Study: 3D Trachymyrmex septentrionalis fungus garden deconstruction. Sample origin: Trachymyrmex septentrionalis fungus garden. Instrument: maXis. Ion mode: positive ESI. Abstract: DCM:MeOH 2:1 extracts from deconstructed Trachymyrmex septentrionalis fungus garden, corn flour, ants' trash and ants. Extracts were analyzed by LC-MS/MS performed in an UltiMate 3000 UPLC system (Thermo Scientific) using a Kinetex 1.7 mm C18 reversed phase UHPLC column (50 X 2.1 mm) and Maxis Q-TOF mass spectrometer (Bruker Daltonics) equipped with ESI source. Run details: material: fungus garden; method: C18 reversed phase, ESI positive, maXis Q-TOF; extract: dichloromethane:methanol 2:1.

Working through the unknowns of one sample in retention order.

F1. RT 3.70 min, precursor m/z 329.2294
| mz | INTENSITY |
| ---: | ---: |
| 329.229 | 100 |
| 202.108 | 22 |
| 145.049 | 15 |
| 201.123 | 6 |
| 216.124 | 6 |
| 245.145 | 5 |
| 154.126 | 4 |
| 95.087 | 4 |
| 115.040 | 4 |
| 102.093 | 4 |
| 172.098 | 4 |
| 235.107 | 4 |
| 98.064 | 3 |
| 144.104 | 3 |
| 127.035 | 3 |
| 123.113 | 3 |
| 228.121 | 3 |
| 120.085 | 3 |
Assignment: Low-mass fragments fit 115.040 C5H7O3+, 95.087 C7H11+.

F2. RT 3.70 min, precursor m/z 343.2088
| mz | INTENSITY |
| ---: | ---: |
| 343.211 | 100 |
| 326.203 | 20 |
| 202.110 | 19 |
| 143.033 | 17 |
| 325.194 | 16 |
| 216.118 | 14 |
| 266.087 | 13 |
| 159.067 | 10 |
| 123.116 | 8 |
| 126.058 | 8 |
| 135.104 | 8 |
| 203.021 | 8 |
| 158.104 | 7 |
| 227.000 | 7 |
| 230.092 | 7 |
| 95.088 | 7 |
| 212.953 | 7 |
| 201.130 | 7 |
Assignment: The ion is C16H32NaO6+. This scan alone may not settle the call.

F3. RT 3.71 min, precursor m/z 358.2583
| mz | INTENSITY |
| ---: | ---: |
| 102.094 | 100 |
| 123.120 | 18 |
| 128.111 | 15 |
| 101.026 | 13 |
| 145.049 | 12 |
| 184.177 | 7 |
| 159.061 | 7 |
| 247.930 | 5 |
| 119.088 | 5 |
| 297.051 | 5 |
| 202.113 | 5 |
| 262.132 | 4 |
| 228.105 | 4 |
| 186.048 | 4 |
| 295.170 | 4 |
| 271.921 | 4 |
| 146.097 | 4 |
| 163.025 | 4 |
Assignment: Tentative composition C19H36NO5+. This scan alone may not settle the call. Much of the strong signal is not assigned to this ion.

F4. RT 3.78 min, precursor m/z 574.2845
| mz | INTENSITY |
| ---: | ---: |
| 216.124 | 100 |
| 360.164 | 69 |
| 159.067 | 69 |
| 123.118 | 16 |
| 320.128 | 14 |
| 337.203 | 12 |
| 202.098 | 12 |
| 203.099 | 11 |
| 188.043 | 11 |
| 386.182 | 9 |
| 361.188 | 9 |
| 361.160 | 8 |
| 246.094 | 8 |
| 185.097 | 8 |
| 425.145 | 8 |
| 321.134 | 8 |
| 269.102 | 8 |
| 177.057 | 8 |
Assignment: Tentative composition C27H44NO12+.

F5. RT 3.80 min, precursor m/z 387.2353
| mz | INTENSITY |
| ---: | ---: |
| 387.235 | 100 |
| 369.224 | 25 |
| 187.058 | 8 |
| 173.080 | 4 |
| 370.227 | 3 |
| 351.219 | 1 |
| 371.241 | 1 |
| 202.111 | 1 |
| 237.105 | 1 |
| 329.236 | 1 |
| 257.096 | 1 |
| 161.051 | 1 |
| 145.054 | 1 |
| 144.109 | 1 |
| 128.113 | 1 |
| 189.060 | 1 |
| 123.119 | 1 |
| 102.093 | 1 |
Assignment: Ion C18H36NaO7+, likely [M+Na]+ of C18H36O7; structure open. Likely class: Fatty Acyls. This scan alone may not settle the call.
Chance of each structure for C18H36O7 [M+Na]+: [(2R,3R,4R,5S)-2,3,4,5,6-pentahydroxyhexyl] dodecanoate, CCCCCCCCCCCC(=O)OCC(O)C(O)C(O)C(O)CO 14%; CCCCCCCCCCCC(=O)OC(CO)C(O)C(O)C(O)CO 13%; CCCCCCCCCCCC(=O)OC(C(O)CO)C(O)C(O)CO 5%; something else 68%

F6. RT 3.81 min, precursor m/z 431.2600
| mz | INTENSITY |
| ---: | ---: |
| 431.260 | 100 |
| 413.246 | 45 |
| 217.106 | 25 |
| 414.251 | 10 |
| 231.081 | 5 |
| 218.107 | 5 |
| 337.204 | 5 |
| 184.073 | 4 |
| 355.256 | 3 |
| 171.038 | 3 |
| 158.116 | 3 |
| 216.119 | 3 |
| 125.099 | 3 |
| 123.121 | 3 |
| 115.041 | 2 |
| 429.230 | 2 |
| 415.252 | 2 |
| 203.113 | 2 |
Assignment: Tentative composition C20H40NaO8+. This scan alone may not settle the call.

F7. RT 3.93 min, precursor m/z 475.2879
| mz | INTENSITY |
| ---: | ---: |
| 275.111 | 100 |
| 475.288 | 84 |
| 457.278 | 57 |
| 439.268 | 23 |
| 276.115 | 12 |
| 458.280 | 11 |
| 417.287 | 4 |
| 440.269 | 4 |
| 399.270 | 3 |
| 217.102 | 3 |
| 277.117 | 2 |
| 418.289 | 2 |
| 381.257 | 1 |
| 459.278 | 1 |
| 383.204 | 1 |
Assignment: Mass differences fit H2O to 457.278, 2 H2O to 439.268.

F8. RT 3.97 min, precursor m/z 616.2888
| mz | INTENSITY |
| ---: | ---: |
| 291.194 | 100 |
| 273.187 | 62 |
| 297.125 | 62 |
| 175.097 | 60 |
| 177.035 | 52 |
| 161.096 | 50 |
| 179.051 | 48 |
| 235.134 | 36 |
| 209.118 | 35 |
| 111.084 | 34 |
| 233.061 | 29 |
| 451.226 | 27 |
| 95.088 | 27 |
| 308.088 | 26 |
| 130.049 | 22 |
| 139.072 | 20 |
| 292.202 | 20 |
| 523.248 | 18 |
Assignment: Tentative composition C28H46N3O10S+. This ion alone may not settle the call.

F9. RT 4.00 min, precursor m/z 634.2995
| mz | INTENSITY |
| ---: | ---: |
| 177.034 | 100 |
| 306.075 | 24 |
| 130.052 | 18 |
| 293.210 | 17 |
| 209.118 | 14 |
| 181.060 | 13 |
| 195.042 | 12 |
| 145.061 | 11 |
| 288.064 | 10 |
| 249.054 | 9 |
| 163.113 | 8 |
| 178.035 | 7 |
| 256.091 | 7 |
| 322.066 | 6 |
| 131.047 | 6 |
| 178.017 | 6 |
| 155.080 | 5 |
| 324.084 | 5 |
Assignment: Tentative composition C28H48N3O11S+.

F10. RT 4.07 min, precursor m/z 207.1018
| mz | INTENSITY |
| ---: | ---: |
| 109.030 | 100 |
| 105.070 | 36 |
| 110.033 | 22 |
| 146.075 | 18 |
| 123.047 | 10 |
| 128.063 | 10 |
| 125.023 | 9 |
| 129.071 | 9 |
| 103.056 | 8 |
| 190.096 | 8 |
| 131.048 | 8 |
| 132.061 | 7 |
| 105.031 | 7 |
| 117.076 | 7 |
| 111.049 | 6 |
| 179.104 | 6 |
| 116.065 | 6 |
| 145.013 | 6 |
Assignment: Ion C12H15O3+, likely [M+H]+ of C12H14O3; structure open. This scan alone may not settle the call.

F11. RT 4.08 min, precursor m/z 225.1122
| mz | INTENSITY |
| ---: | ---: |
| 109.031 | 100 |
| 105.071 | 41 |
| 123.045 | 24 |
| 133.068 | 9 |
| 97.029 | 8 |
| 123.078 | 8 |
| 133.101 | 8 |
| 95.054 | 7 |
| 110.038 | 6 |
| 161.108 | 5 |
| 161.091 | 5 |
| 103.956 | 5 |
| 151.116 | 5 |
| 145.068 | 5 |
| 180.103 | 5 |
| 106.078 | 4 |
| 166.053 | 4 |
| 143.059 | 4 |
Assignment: The ion is C12H17O4+. This scan alone may not settle the call. Much of the strong signal is not assigned to this ion.

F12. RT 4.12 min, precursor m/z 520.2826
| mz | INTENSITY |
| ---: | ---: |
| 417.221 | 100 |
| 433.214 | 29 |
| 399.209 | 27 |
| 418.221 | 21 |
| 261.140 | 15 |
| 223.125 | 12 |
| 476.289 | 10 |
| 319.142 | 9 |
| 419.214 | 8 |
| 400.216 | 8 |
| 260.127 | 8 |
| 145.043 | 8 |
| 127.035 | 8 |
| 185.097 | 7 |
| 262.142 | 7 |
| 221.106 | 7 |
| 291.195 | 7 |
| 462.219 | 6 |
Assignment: Tentative formulas, best first: C28H43NO6P+ (score 0.14, explains 92%).

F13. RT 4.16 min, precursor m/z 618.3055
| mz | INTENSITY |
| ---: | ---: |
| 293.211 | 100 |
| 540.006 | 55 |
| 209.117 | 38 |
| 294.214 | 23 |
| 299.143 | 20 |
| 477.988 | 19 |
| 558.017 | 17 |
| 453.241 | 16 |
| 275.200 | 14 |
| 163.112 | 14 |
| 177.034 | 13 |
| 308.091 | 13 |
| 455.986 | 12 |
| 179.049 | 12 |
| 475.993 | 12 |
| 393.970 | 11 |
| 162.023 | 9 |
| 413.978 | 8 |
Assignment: Ion C28H48N3O10S+, likely [M+H]+ of C28H47N3O10S; structure open.

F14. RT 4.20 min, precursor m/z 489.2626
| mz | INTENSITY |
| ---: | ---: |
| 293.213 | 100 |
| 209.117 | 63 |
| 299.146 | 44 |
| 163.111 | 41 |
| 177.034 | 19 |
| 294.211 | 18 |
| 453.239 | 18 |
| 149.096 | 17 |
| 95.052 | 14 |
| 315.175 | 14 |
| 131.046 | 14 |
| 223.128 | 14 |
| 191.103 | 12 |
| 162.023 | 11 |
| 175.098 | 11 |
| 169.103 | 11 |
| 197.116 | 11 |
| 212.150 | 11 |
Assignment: Unassigned.

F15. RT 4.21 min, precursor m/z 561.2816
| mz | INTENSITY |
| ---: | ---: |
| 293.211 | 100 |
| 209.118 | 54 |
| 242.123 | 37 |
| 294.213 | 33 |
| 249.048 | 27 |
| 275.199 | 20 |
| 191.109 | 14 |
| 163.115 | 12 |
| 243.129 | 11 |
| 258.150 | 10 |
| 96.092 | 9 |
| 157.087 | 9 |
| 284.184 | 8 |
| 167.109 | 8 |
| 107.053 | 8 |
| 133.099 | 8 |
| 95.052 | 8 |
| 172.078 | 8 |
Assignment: Low-mass fragments fit 157.087 C8H13O3+.

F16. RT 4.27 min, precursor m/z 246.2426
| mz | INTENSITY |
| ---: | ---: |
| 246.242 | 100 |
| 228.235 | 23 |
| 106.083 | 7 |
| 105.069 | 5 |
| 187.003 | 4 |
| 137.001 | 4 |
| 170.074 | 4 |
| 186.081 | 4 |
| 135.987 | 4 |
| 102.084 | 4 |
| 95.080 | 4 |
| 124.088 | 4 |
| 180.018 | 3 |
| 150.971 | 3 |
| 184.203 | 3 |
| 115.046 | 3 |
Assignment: The ion is C14H32NO2+.

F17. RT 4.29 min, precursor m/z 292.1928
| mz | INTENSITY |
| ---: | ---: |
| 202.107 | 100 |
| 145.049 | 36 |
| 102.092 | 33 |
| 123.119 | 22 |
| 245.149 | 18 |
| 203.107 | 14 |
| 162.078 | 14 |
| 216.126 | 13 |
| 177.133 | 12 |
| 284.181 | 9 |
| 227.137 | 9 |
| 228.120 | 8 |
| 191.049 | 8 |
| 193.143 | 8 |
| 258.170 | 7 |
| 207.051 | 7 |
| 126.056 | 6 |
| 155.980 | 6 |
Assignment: Low-mass fragments fit 126.056 C6H8NO2+, 102.092 C5H12NO+.

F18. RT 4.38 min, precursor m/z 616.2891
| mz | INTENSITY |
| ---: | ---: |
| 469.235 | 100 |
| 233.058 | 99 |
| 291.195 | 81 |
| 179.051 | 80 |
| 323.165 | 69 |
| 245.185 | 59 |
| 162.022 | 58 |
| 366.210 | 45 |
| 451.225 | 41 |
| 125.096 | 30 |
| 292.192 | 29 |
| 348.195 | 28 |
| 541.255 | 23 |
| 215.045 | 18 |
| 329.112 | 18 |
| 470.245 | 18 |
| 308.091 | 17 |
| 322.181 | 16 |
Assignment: Tentative composition C28H46N3O10S+.

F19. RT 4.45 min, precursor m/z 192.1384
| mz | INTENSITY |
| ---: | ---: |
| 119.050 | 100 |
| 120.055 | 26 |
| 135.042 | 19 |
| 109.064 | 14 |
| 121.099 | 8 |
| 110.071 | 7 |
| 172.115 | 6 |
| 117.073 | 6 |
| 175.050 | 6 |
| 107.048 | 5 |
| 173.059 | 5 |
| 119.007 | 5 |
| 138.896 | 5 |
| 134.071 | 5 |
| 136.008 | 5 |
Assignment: The ion is C12H18NO+. Likely class: Benzene and substituted derivatives. This scan alone may not settle the call.

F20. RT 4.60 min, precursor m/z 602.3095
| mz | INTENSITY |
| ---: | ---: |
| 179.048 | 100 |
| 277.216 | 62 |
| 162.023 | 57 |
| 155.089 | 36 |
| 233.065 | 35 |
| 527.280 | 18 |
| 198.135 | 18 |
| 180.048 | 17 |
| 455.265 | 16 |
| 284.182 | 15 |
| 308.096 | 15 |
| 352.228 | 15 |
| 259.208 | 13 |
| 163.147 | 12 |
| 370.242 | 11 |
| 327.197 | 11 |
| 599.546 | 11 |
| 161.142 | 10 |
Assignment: Mass differences fit C2H5NO2 to 527.280. Tentative composition C28H48N3O9S+. Likely class: Carboxylic acids and derivatives.

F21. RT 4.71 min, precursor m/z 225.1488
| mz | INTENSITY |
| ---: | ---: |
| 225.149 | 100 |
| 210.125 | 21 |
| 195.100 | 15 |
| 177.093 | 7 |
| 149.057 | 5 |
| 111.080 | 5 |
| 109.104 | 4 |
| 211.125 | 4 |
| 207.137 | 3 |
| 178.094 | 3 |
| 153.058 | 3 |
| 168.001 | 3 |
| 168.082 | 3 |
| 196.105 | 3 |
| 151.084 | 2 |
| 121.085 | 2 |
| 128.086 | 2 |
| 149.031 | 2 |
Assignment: Ion C13H21O3+, likely [M+H]+ of C13H20O3; structure open.

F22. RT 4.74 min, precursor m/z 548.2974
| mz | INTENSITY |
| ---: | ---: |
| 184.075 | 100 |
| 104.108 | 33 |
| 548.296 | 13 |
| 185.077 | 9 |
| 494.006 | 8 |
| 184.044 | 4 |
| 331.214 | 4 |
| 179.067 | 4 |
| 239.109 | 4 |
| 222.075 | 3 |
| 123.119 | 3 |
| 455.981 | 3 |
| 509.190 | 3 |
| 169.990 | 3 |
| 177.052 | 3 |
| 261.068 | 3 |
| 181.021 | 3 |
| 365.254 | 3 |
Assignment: Tentative composition C26H47NO9P+. This scan alone may not settle the call.

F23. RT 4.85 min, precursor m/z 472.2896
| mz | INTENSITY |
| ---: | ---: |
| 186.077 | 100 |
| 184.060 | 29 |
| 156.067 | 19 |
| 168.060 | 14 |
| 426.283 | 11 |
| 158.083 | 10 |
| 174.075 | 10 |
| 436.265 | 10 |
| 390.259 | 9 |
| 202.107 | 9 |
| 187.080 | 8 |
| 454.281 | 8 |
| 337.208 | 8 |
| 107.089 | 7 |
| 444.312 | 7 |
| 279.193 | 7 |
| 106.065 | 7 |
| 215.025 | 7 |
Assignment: Tentative composition C24H42NO8+.

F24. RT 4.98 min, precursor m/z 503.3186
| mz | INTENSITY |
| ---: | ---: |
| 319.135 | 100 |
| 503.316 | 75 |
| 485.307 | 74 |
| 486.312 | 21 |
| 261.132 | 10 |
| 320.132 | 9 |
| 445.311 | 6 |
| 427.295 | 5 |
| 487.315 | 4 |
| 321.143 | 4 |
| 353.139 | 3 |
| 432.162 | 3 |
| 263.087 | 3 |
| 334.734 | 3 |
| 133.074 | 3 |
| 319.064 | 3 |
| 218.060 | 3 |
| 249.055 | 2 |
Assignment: No annotation.

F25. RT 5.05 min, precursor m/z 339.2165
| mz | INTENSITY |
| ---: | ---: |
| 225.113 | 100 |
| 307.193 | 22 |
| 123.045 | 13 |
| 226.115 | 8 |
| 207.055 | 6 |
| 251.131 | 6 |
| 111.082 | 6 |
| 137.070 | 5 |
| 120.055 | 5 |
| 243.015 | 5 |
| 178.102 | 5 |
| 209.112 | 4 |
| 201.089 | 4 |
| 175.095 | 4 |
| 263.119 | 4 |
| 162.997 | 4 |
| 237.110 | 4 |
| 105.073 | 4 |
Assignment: Mass differences fit CH4O to 307.193. Tentative composition C19H31O5+.
Chance of each structure for C19H30O5 [M+H]+: COc1c(C)c(CC=C(C)CCCCO)c(OC)c(OC)c1OC 32%; CCC(C)=CCc1c(C)c(OCCCOC)c(OC)c(OC)c1O 9%; something else 59%
